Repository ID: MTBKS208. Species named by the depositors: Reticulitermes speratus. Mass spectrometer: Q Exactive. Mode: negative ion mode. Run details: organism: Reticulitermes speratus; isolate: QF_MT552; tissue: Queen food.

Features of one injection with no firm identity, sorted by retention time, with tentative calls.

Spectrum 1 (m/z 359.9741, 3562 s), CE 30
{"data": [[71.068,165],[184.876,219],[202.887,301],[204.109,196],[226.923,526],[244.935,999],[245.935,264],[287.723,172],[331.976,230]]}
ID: Likely inorganic or metal-containing ion.

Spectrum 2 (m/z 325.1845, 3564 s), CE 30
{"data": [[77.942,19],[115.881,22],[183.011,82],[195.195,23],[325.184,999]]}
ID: Ion formula probably C18H29O3S-.

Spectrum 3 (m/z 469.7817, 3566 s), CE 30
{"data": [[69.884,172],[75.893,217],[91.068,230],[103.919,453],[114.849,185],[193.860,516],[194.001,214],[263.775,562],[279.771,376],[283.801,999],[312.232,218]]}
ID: Likely inorganic or metal-containing ion.

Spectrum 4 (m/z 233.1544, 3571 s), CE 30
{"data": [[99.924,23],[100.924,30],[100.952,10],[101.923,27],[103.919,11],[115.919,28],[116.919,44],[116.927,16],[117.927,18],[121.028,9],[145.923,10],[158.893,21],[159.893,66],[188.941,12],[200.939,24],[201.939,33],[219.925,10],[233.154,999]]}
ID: Likely inorganic or metal-containing ion.

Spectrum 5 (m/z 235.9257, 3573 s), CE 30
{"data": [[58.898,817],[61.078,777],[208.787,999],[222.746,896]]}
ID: Likely inorganic or metal-containing ion.
